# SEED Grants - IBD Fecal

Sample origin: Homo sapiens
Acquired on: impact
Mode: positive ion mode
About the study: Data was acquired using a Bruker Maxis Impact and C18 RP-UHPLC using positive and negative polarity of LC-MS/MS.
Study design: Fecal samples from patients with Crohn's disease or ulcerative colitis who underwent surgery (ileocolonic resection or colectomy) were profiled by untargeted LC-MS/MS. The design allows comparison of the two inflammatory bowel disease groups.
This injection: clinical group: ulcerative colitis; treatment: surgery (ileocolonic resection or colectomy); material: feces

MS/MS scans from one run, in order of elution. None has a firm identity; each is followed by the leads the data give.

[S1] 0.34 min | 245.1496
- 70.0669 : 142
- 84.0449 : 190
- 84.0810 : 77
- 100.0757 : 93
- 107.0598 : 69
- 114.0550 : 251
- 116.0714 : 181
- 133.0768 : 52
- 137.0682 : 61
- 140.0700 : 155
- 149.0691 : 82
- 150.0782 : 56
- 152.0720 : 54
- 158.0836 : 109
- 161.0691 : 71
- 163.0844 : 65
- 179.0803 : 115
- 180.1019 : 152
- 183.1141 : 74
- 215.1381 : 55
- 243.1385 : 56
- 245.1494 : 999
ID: Ion formula probably C11H21N2O4+.
Fragment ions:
  m/z 245.1494 precursor
  m/z 215.1381 C10H19N2O3+ (CH2O lost)
  m/z 180.1019 C10H14NO2+ (CH7NO2 lost)
  m/z 179.0803 C9H11N2O2+ (C2H10O2 lost)
  m/z 158.0836 C10H10N2+•
  m/z 150.0782 C8H10N2O+•
  m/z 140.0700 C7H10NO2+ (C4H11NO2 lost)
  m/z 133.0768 C8H9N2+ (C3H12O4 lost)
  m/z 116.0714 C5H10NO2+ (C6H11NO2 lost)
  m/z 114.0550 C5H8NO2+ (C6H13NO2 lost)
  m/z 107.0598 C6H7N2+ (C5H14O4 lost)
  m/z 100.0757 C5H10NO+ (C6H11NO3 lost)
  m/z 84.0810 C5H10N+ (C6H11NO4 lost)
  m/z 84.0449 C4H6NO+ (C7H15NO3 lost)

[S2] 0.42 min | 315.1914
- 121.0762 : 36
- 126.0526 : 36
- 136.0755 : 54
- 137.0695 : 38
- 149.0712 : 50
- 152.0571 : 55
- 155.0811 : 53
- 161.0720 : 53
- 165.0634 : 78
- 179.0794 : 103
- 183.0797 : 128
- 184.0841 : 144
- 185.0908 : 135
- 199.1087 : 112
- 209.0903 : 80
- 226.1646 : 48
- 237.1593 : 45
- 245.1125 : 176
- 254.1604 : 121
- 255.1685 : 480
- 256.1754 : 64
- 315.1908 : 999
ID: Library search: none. No confident formula. Fragments with one fitting formula: 155.0811 C7H11N2O2+, 136.0755 C8H10NO+, 121.0762 C7H9N2+.

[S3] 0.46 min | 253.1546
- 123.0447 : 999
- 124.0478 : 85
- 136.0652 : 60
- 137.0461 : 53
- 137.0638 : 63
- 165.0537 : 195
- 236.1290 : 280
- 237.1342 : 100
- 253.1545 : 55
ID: Likely N-(4-aminobutyl)-3-(3,4-dihydroxyphenyl)propanimidic acid, NCCCCNC(=O)CCc1ccc(O)c(O)c1 (C13H20N2O3, [M+H]+).
Ranked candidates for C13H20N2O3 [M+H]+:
  N-(4-aminobutyl)-3-(3,4-dihydroxyphenyl)propanimidic acid, NCCCCNC(=O)CCc1ccc(O)c(O)c1 (0.73)
  none of these (0.27)
Fragment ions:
  m/z 253.1545 precursor
  m/z 165.0537 C9H9O3+ (piece *C(=O)CCc1ccc(O)c(O)c1)
  m/z 123.0447 C7H7O2+ (piece *Cc1ccc(O)c(O)c1)

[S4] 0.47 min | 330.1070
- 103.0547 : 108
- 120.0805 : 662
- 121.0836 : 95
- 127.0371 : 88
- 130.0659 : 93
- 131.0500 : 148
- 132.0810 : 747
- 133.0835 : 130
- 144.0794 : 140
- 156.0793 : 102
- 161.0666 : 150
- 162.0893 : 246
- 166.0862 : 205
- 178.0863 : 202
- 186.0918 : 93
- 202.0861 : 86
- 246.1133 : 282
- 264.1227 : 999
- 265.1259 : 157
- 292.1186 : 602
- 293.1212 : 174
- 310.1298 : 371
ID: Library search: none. No confident formula. Fragments with one fitting formula: 166.0862 C9H12NO2+, 132.0810 C9H10N+, 120.0805 C8H10N+. Often a marker: 120.0805 (phenylalanine immonium); isomers are possible.

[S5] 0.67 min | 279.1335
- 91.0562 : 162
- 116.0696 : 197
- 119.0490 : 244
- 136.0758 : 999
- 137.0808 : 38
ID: Tentatively tyrosyl-proline, NC(Cc1ccc(O)cc1)C(=O)N1CCCC1C(=O)O or a related isomer (C14H18N2O4, [M+H]+).
Ranked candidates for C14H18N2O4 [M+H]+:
  tyrosyl-proline, NC(Cc1ccc(O)cc1)C(=O)N1CCCC1C(=O)O (0.61)
  none of these (0.39)
Fragment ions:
  m/z 136.0758 C8H10NO+ (C6H9NO3 lost)
  m/z 119.0490 C8H7O+ (C6H12N2O3 lost)
  m/z 116.0696 C5H10NO2+ (C9H9NO2 lost)

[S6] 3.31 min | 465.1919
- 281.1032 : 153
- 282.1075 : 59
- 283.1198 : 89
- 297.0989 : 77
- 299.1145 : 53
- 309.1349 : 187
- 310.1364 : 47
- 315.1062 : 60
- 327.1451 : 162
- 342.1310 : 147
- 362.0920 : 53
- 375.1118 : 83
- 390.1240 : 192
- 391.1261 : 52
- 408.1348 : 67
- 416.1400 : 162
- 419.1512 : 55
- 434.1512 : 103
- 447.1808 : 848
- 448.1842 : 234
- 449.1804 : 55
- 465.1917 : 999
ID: Ion formula probably C20H29N6O5S+. Class: Benzene and substituted derivatives.
Fragment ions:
  m/z 465.1917 precursor
  m/z 447.1808 C20H27N6O4S+ (H2O lost)
  m/z 375.1118 C17H19N4O4S+ (C3H10N2O lost)
  m/z 362.0920 C15H16N5O4S+ (C5H13NO lost)
  m/z 342.1310 C17H18N4O4+•

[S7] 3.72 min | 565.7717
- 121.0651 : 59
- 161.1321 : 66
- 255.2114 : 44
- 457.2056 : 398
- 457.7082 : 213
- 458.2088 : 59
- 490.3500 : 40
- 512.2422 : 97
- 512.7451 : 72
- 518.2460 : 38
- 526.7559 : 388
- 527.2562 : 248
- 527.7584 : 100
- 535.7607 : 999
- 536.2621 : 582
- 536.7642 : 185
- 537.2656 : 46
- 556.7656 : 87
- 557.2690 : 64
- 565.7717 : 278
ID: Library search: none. No confident formula. Mass differences fit CH2O to 535.7607. Fragments with one fitting formula: 161.1321 C12H17+, 121.0651 C8H9O+.

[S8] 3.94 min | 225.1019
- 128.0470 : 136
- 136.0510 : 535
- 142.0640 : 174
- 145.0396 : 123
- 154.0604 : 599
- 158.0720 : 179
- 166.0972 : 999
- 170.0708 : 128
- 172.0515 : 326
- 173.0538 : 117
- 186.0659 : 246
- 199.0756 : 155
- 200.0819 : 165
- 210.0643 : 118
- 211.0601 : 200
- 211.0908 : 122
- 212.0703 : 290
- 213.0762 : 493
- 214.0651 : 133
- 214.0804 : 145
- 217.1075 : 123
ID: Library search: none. No confident formula. Fragments with one fitting formula: 170.0708 C10H8N3+.
